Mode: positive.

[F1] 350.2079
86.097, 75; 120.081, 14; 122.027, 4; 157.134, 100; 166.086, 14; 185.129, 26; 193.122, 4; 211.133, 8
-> Likely Ile-Ala-Phe, CCC(C)C(N)C(=O)NC(C)C(=O)NC(Cc1ccccc1)C(=O)O or a close isomer (C18H27N3O4, [M+H]+). Class: Polypeptides. Estimated probability 0.71. RT = 262 s.
Structure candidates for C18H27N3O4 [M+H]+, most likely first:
Ile-Ala-Phe, CCC(C)C(N)C(=O)NC(C)C(=O)NC(Cc1ccccc1)C(=O)O, p=0.71
Leu-Ala-Phe, CC(C)CC(N)C(=O)NC(C)C(=O)NC(Cc1ccccc1)C(=O)O, p=0.06
none of these, p=0.23
Peaks:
86.097 C5H12N+
120.081 C8H10N+
157.134 C8H17N2O+
166.086 C9H12NO2+
185.129 C9H17N2O2+
193.122 C12H17O2+
211.133 C12H19O3+

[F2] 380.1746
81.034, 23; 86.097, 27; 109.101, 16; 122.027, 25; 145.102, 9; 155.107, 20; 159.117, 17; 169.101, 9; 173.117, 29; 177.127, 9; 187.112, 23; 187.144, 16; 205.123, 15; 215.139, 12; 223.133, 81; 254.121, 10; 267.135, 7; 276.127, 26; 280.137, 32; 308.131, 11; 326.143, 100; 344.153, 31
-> Neutral losses: 2 H2O to 344.153, 3 H2O to 326.143. By mass alone: 173.117 C9H17O3+, 169.101 C13H13+, 159.117 C12H15+, 155.107 C9H15O2+, 145.102 C11H13+, 109.101 C8H13+, 86.097 C5H12N+, 81.034 C5H5O+. Candidate ion formulas, none certain: C16H30NO7S+, score 0.47. RT = 263 s

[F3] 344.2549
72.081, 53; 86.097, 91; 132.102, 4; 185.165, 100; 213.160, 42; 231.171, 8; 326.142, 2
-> [M+H]+ of C17H33N3O4; a weak lead is Val-Leu-Ile, CCC(C)C(NC(=O)C(CC(C)C)NC(=O)C(N)C(C)C)C(=O)O or something close to it. Class: Polypeptides. Estimated probability 0.52. RT = 264 s.
Structure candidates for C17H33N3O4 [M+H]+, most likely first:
Val-Ile-Ile, CCC(C)C(NC(=O)C(NC(=O)C(N)C(C)C)C(C)CC)C(=O)O, p=0.06
Val-Ile-Leu, CCC(C)C(NC(=O)C(N)C(C)C)C(=O)NC(CC(C)C)C(=O)O, p=0.04
Val-Leu-Ile, CCC(C)C(NC(=O)C(CC(C)C)NC(=O)C(N)C(C)C)C(=O)O, p=0.03
none of these, p=0.87
Peaks:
72.081 C4H10N+
86.097 C5H12N+
132.102 C6H14NO2+
185.165 C10H21N2O+
213.160 C11H21N2O2+
231.171 C11H23N2O3+

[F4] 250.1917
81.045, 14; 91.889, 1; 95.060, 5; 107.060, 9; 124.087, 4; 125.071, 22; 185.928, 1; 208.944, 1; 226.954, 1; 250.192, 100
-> Best ion formula, uncertain: C14H24N3O+. Estimated probability 0.64. RT = 264 s.
Structure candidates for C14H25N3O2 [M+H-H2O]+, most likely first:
CCCCCCCC(=O)NC(CO)Cc1cnc[nH]1, p=0.46
none of these, p=0.54
Peaks:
81.045 C4H5N2+
95.060 C5H7N2+
107.060 C6H7N2+
124.087 C6H10N3+
125.071 C6H9N2O+
250.192 precursor

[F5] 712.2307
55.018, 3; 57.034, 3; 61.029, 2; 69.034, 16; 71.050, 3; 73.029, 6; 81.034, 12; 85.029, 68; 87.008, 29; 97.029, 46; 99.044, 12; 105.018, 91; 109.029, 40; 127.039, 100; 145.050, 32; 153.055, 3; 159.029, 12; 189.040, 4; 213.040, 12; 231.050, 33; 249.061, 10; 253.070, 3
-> Likely formula C28H38O20 ([M+NH4]+, ion C28H42NO20+). Estimated probability 0.87. RT = 264 s.
Peaks:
69.034 C4H5O+
73.029 C3H5O2+
81.034 C5H5O+
85.029 C4H5O2+
87.008 C3H3O3+
97.029 C5H5O2+
99.044 C5H7O2+
105.018 C3H5O4+
109.029 C6H5O2+
127.039 C6H7O3+
145.050 C6H9O4+
159.029 C6H7O5+
213.040 C9H9O6+
231.050 C9H11O7+
249.061 C9H13O8+

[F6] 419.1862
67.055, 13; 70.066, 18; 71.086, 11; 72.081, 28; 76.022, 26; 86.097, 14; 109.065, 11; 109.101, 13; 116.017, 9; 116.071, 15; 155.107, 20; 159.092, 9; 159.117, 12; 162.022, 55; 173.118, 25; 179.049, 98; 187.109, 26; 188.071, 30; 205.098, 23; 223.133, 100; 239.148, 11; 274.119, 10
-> By mass alone: 173.118 C9H17O3+, 159.117 C12H15+, 159.092 C10H11N2+, 155.107 C9H15O2+, 116.071 C5H10NO2+, 109.101 C8H13+, 109.065 C7H9O+, 86.097 C5H12N+, 72.081 C4H10N+, 71.086 C5H11+, 70.066 C4H8N+, 67.055 C5H7+. RT = 267 s

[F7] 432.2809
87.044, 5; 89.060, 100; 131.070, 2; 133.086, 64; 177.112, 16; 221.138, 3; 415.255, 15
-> [M+NH4]+ of C18H38O10, probably Nonaethylene glycol, OCCOCCOCCOCCOCCOCCOCCOCCOCCO. Class: Organooxygen compounds. Estimated probability 0.88. RT = 267 s.
Structure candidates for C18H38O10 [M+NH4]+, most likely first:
Nonaethylene glycol, OCCOCCOCCOCCOCCOCCOCCOCCOCCO, p=0.88
none of these, p=0.12
Peaks:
87.044 C4H7O2+
89.060 C4H9O2+
133.086 C6H13O3+
177.112 C8H17O4+
415.255 C18H39O10+ (loss of NH3)

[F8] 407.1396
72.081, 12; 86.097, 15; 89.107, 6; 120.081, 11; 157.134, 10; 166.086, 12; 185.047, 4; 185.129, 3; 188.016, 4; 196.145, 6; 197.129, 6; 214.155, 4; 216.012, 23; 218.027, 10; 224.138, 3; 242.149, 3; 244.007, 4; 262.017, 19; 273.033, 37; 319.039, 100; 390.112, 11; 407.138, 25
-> Likely formula C18H22N4O5S ([M+H]+, ion C18H23N4O5S+). Class: Carboxylic acids and derivatives. Estimated probability 0.84. RT = 267 s.
Peaks:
72.081 C4H10N+
86.097 C5H12N+
89.107 C4H13N2+
120.081 C8H10N+
157.134 C8H17N2O+
166.086 C9H12NO2+
188.016 C10H6NOS+
196.145 C10H18N3O+
197.129 C10H17N2O2+
216.012 C11H6NO2S+
218.027 C11H8NO2S+
262.017 C12H8NO4S+
273.033 C13H9N2O3S+
319.039 C14H11N2O5S+ (loss of C4H12N2)
390.112 C18H20N3O5S+ (loss of NH3)
407.138 precursor

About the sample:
Acquired on: Q Exactive
Study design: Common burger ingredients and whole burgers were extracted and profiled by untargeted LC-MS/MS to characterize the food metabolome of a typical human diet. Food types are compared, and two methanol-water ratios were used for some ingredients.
Sample: extract: methanol-water 1:1; material: Tomato; method: reverse phase C18, positive ESI, Q Exactive
Project: Burger ingredients common human diet
Tags: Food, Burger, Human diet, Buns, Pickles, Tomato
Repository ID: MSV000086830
